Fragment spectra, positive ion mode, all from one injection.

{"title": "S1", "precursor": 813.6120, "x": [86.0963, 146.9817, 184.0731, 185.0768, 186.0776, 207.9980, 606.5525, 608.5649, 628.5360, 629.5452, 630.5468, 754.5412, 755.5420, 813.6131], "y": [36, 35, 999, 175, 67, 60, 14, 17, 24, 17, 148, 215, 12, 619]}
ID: Tentative composition C45H86N2O8P+. Observed at 461 s. Collision energy 23.
Peak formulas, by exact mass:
  184.0731 = C5H15NO4P+
  630.5468 = C40H72NO4+
  813.6131 = C45H86N2O8P+ (precursor)

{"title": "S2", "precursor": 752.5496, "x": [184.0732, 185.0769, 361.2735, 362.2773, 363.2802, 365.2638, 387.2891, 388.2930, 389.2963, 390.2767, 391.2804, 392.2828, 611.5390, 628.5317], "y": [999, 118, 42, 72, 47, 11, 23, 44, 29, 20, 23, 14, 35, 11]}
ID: Tentative composition C43H77NO7P+. What was isolated is the M+2 isotope of that ion. The spectrum may be mixed. Observed at 453 s. Collision energy 23.

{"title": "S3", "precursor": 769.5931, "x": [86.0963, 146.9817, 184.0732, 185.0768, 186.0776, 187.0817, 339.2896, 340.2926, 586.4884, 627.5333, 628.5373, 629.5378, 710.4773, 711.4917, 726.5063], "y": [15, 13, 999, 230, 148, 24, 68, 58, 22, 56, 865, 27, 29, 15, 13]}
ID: The ion is C44H83NO7P+. What was isolated is the M+1 isotope of that ion. The spectrum may be mixed. Observed at 454 s. Collision energy 23.

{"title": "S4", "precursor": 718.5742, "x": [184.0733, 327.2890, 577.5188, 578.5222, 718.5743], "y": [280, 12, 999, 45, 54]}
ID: Tentatively the lipid PC O-32:1 (C40H80NO7P, [M+H]+). The spectrum may be mixed. Observed at 452 s. Collision energy 23.
Peak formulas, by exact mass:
  184.0733 = C5H15NO4P+
  577.5188 = C37H69O4+
  718.5743 = C40H81NO7P+ (precursor)

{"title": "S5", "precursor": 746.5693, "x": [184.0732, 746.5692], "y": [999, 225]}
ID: C41H81NO8P+; most likely C41H80NO8P as [M+H]+. No structure assigned. This scan alone may not settle the call. Observed at 443 s. Collision energy 23.
Peak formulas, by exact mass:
  184.0732 = C5H15NO4P+
  746.5692 = C41H81NO8P+ (precursor)

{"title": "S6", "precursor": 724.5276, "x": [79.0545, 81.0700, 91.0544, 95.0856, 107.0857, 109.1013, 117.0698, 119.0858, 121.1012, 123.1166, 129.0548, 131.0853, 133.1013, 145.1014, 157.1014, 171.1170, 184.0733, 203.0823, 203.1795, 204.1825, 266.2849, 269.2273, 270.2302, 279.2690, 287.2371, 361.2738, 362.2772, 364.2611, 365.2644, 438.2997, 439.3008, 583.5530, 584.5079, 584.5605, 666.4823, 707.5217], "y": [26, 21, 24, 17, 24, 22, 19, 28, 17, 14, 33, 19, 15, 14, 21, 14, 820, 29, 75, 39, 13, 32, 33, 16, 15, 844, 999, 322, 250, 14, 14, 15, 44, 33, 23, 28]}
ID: The ion is C41H75NO7P+. Observed at 445 s. Collision energy 23.
Peak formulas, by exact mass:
  184.0733 = C5H15NO4P+
  203.1795 = C15H23+
  361.2738 = C23H37O3+
  364.2611 = C18H39NO4P+

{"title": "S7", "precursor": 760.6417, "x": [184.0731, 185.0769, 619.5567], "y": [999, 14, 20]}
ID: [M+H]+ of SM 38:1;O2, C43H87N2O6P. What was isolated is the M+1 isotope of that ion. The spectrum may be mixed. Observed at 469 s. Collision energy 23.

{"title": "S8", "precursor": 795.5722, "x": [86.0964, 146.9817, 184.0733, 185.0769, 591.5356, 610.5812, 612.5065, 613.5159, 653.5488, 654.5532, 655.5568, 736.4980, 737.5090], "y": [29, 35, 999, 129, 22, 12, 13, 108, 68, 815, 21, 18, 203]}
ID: The ion is C45H81NO8P+. What was isolated is the M+1 isotope of that ion. The spectrum may be mixed. Observed at 464 s. Collision energy 23.

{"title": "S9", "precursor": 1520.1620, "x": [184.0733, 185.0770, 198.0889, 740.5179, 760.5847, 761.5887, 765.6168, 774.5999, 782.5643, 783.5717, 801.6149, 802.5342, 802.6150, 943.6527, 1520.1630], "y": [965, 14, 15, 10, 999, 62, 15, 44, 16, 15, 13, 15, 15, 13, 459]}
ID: The ion is C84H165N2O16P2+. This ion alone may not settle the call. Observed at 448 s. Collision energy 23.

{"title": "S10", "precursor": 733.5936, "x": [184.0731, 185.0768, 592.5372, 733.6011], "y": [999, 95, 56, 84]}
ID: [M+H]+ of PC O-33:1, C41H82NO7P. What was isolated is the M+1 isotope of that ion. The spectrum may be mixed. Observed at 457 s. Collision energy 23.

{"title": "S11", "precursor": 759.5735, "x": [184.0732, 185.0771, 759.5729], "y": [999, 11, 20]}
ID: [M+H]+ of PC 34:2, C42H80NO8P. What was isolated is the M+1 isotope of that ion. Observed at 457 s. Collision energy 23.

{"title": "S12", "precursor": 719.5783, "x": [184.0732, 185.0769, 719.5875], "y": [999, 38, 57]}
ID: Probably PC O-32:1, C40H80NO7P, as [M+H]+. What was isolated is the M+1 isotope of that ion. The spectrum may be mixed. Observed at 442 s. Collision energy 23.

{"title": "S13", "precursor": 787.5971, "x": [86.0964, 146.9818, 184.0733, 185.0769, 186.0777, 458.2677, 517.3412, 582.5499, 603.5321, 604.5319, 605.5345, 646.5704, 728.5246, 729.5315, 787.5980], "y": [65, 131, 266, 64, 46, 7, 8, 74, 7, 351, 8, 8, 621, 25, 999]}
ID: Losses from the precursor: C3H9N to 728.5246. No confident formula. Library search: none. Observed at 447 s. Collision energy 23.

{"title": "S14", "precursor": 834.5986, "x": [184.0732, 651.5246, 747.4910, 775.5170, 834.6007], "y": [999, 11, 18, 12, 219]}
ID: C48H85NO8P+; most likely C48H84NO8P as [M+H]+. No structure assigned. Observed at 455 s. Collision energy 23.
Peak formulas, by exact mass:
  184.0732 = C5H15NO4P+
  834.6007 = C48H85NO8P+ (precursor)

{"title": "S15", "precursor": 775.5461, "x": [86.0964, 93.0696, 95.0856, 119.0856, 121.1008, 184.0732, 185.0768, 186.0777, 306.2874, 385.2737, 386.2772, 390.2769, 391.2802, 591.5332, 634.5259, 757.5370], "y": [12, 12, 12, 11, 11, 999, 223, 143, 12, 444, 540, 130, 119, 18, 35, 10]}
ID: The ion is C45H77NO7P+. What was isolated is the M+1 isotope of that ion. Observed at 450 s. Collision energy 23.

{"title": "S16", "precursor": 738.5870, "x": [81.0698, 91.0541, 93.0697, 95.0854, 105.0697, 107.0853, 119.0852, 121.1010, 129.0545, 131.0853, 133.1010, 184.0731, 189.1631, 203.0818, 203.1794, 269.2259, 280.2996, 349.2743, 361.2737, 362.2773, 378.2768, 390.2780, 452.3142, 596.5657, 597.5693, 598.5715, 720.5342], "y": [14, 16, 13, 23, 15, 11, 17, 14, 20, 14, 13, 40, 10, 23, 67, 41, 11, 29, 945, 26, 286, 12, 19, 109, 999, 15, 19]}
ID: Tentative composition C41H81NNaO8+. This ion alone may not settle the call. The spectrum may be mixed. Observed at 461 s. Collision energy 23.
Peak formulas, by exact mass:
  203.1794 = C15H23+
  269.2259 = C20H29+
  361.2737 = C23H37O3+

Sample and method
Organism: Homo sapiens
Acquired on: Thermo Orbitrap Exploris 240
Preparation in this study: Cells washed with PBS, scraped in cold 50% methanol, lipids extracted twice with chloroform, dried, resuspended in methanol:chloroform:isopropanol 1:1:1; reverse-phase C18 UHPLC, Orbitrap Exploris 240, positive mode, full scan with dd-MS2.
Material: cultured fibroblast cells
Treatment: mock infection
Time: 24 hours post infection
Strain: HFF-hTERT fibroblasts
Data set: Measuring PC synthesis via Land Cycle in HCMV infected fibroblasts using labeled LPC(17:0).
